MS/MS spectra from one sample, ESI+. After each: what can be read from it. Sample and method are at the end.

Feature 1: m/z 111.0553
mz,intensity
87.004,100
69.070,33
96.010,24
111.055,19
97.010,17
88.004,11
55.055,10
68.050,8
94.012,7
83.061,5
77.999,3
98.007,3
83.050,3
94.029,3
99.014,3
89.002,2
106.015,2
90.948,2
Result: Tentative composition C5H7N2O+. Another ion of the same compound would help confirm this. Some main peaks are unassigned, so the spectrum may be mixed. The spectrum may be mixed. RT = 593 s Energy setting: 30.

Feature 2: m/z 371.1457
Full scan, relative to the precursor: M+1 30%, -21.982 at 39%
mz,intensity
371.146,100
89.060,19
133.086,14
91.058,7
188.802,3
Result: [M+Na]+ of C19H24O6; probably Bisphenol F Bis(2,3-dihydroxypropyl) Ether, OCC(O)COc1ccc(Cc2ccc(OCC(O)CO)cc2)cc1 or a near isomer. Another ion of the same compound would help confirm this. RT = 594 s Energy setting: 30.
Peak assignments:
- 89.060 = C4H9O2+
- 133.086 = C6H13O3+
- 371.146 = C19H24NaO6+ precursor

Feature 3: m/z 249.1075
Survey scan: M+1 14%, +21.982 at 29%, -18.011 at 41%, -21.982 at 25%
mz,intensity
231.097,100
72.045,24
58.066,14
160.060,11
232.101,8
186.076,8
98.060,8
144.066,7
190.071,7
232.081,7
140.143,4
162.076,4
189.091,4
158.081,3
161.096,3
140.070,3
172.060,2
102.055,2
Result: Likely formula C9H16N2O6 ([M+H]+, ion C9H17N2O6+). RT = 594 s Energy setting: 30.
Peak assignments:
- 58.066 = C3H8N+
- 72.045 = C3H6NO+
- 98.060 = C5H8NO+
- 144.066 = C6H10NO3+
- 160.060 = C6H10NO4+ (C3H7NO2 lost)
- 186.076 = C8H12NO4+ (CH5NO2 lost)
- 190.071 = C7H12NO5+ (C2H5NO lost)
- 231.097 = C9H15N2O5+ (H2O lost)

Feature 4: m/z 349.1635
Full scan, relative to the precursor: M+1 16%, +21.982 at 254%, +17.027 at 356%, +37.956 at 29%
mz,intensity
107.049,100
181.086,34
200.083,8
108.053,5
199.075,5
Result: [M+H]+ of C19H24O6; best candidate, uncertain: Bisphenol F Bis(2,3-dihydroxypropyl) Ether, OCC(O)COc1ccc(Cc2ccc(OCC(O)CO)cc2)cc1. RT = 594 s Energy setting: 30.
Peak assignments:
- 107.049 = C7H7O+
- 181.086 = C10H13O3+
- 199.075 = C13H11O2+
Candidates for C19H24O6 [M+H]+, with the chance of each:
- 52% Bisphenol F Bis(2,3-dihydroxypropyl) Ether, OCC(O)COc1ccc(Cc2ccc(OCC(O)CO)cc2)cc1
- 6% OCC(O)COc1ccc(Cc2ccccc2OCC(O)CO)cc1
- 42% something else

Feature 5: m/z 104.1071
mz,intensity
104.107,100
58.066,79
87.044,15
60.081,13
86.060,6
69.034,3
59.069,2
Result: C5H14NO, seen as [M]+; assigned to Choline, C[N+](C)(C)CCO. Likely class: Organonitrogen compounds. This scan alone may not settle the call. The spectrum may be mixed. RT = 595 s Energy setting: 30.
Peak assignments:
- 58.066 = C3H8N+ dimethyliminium
- 60.081 = C3H10N+ protonated trimethylamine
- 104.107 = C5H14NO+ precursor
Candidates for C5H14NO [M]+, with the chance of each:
- 91% Choline, C[N+](C)(C)CCO
- 9% something else

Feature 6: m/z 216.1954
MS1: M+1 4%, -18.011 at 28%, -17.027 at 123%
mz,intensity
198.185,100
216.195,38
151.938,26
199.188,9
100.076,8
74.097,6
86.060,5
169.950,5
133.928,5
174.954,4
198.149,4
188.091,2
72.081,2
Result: Likely formula C12H25NO2 ([M+H]+, ion C12H26NO2+). This scan alone may not settle the call. RT = 596 s Energy setting: 30.
Peak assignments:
- 74.097 = C4H12N+
- 86.060 = C4H8NO+
- 100.076 = C5H10NO+
- 198.185 = C12H24NO+ (H2O lost)
- 216.195 = C12H26NO2+ precursor

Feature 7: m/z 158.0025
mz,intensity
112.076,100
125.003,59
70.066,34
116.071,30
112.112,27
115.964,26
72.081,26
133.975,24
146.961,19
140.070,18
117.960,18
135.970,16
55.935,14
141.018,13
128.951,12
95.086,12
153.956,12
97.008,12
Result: No annotation. The spectrum may be mixed. RT = 597 s Energy setting: 30.

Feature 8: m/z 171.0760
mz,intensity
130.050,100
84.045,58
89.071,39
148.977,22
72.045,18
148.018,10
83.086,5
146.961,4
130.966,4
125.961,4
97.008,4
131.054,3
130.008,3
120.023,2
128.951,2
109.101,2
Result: [M+H-H2O]+ of C7H12N2O4; best candidate, uncertain: Aceglutamide, CC(=O)NC(CCC(N)=O)C(=O)O. The spectrum may be mixed. RT = 598 s Energy setting: 30.
Peak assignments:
- 72.045 = C3H6NO+ (C4H5NO2 lost)
- 83.086 = C6H11+ (CN2O3 lost)
- 84.045 = C4H6NO+ (C3H5NO2 lost)
- 89.071 = C3H9N2O+ (C4H2O2 lost)
- 130.050 = C5H8NO3+ (C2H3N lost)
Candidates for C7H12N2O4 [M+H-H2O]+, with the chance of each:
- 55% Aceglutamide, CC(=O)NC(CCC(N)=O)C(=O)O
- 45% something else

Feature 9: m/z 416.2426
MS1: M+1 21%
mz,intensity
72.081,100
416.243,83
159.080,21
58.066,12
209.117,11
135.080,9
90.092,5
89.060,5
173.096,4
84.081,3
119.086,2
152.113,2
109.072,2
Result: Tentative composition C24H34NO5+. RT = 598 s Energy setting: 30.
Peak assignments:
- 58.066 = C3H8N+
- 72.081 = C4H10N+
- 90.092 = C4H12NO+
- 135.080 = C9H11O+
- 159.080 = C11H11O+
- 173.096 = C12H13O+
- 209.117 = C12H17O3+
- 416.243 = C24H34NO5+ precursor
Candidates, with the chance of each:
- 11% COc1cc2c(c(OCC(=O)NC(C)C)c1)C(=O)OC(C)CCCC(=O)CCCCC2 as [M+H-H2O]+
- 5% CCOC(=O)C1(c2ccc(OCC(O)C[NH+]([O-])C(C)C)c3ccccc23)C(C)C1C as [M+H]+
- 84% something else

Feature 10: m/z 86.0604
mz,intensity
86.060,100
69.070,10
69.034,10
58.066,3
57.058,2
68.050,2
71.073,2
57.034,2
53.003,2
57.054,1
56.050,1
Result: Likely formula C4H7NO ([M+H]+, ion C4H8NO+). The spectrum may be mixed. RT = 599 s Energy setting: 30.
Peak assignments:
- 56.050 = C3H6N+ (CH2O lost)
- 57.034 = C3H5O+ (CH3N lost)
- 58.066 = C3H8N+ (CO lost)
- 68.050 = C4H6N+ (H2O lost)
- 69.034 = C4H5O+ (NH3 lost)
- 86.060 = C4H8NO+ precursor
Candidates, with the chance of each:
- 12% 2-Pyrrolidinone, OC1=NCCC1 as [M+H]+
- 4% gamma-Aminobutyric acid, NCCCC(=O)O as [M+H-H2O]+
- 84% something else

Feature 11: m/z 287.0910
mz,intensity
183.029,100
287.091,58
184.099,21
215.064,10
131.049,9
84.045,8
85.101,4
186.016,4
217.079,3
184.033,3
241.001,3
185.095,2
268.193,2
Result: Fragments with one fitting formula: 131.049 C9H7O+, 84.045 C4H6NO+. The spectrum may be mixed. RT = 599 s Energy setting: 30.

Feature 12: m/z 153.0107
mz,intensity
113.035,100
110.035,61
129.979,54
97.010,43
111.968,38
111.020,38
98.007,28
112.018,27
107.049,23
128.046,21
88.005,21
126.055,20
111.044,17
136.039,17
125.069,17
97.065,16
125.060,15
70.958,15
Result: Not annotated. The spectrum may be mixed. RT = 601 s Energy setting: 30.

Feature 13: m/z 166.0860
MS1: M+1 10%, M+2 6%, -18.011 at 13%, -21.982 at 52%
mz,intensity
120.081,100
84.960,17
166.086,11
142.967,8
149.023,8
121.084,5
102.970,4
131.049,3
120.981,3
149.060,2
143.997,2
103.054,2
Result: [M+H]+ of C9H11NO2; a weak lead is Phenylalanine, NC(Cc1ccccc1)C(=O)O or something close to it. RT = 601 s Energy setting: 30.
Peak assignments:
- 120.081 = C8H10N+ (CH2O2 lost)
- 166.086 = C9H12NO2+ precursor
Candidates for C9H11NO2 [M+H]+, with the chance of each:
- 41% Phenylalanine, NC(Cc1ccccc1)C(=O)O
- 59% something else

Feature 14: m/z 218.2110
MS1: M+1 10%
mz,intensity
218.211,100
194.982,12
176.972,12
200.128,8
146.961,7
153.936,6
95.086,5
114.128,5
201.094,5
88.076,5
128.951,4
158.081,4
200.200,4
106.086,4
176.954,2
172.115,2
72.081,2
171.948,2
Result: Tentative composition C12H28NO2+. RT = 601 s Energy setting: 30.

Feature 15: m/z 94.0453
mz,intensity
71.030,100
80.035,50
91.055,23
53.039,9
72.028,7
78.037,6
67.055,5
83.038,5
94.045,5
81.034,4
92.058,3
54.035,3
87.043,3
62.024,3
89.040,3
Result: No confident match or formula. RT = 602 s Energy setting: 30.

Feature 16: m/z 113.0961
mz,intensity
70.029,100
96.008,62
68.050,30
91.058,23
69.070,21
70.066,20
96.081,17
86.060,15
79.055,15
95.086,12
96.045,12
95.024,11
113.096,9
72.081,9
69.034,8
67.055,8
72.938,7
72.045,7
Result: Fragments with one fitting formula: 95.086 C7H11+, 72.081 C4H10N+, 70.066 C4H8N+, 69.070 C5H9+, 69.034 C4H5O+, 68.050 C4H6N+, 67.055 C5H7+. Possible markers: 70.066 (proline immonium). The spectrum may be mixed. RT = 602 s Energy setting: 30.

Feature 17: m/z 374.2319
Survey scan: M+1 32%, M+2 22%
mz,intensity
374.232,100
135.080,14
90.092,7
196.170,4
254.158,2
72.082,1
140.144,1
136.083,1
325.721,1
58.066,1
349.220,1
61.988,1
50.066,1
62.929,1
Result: Fragments with one fitting formula: 140.144 C9H18N+, 90.092 C4H12NO+, 58.066 C3H8N+. RT = 603 s Energy setting: 30.

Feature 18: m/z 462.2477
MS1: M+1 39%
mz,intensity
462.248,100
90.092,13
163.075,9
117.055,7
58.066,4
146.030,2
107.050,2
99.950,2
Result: Fragments with one fitting formula: 117.055 C5H9O3+, 107.050 C7H7O+, 90.092 C4H12NO+. RT = 603 s Energy setting: 30.

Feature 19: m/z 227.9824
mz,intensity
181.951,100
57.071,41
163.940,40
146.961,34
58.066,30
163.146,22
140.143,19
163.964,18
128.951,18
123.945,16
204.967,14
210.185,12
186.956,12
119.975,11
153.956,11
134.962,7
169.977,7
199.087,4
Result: Likely inorganic or metal-containing ion. The spectrum may be mixed. RT = 603 s Energy setting: 30.

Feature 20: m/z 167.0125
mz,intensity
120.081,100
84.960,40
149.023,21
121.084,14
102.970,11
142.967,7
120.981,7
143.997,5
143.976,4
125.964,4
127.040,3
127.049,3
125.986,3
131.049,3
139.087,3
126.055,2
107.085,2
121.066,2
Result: No annotation. The spectrum may be mixed. RT = 606 s Energy setting: 30.

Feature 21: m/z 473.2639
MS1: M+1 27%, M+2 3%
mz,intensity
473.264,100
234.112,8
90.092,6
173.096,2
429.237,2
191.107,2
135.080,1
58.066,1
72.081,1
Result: Fragments with one fitting formula: 135.080 C9H11O+, 90.092 C4H12NO+, 72.081 C4H10N+. RT = 607 s Energy setting: 30.

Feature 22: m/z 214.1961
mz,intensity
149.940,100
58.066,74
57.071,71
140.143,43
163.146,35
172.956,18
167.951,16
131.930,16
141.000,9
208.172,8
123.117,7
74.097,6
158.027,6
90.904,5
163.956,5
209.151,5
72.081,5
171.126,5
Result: Not annotated. The spectrum may be mixed. RT = 609 s Energy setting: 30.

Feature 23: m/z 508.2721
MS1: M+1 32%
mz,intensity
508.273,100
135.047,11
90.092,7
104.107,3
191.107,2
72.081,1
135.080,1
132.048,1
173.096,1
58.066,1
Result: Ranked ion formulas (unconfirmed): C27H42NO6S+ (95% of fragment height). Under C27H42NO6S+: main product ions: 191.107 C12H15O2+, 173.096 C12H13O+, 135.080 C9H11O+, 135.047 C5H11O2S+, 132.048 C5H10NOS+, 104.107 C5H14NO+, 90.092 C4H12NO+, 72.081 C4H10N+, 58.066 C3H8N+. RT = 610 s Energy setting: 30.

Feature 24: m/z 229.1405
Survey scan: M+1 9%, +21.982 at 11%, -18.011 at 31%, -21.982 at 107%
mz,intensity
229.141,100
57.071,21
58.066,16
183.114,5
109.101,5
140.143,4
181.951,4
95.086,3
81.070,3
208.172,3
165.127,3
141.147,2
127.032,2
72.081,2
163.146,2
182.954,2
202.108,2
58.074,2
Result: The ion is C10H22NaO4+. Another ion of the same compound would help confirm this. RT = 611 s Energy setting: 30.

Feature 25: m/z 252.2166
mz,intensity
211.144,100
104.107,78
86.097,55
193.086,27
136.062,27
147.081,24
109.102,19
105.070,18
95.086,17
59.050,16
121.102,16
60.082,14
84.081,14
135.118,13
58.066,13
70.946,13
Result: Tentative composition C12H30NO4+. The call may need more than this one scan. RT = 612 s Energy setting: 30.
Peak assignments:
- 59.050 = C3H7O+
- 95.086 = C7H11+
- 105.070 = C8H9+
- 109.102 = C8H13+
- 121.102 = C9H13+
- 135.118 = C10H15+

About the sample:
Organism: Mus musculus
Acquired on: Thermo Q Exactive Orbitrap
Study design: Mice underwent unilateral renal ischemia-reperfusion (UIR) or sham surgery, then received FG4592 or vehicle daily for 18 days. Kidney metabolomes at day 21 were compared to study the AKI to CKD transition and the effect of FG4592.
Treatment: unilateral ischemia-reperfusion (UIR)
Strain: C57BL/6
Method: positive mode
Material: kidney
Time: day 21 after surgery
Data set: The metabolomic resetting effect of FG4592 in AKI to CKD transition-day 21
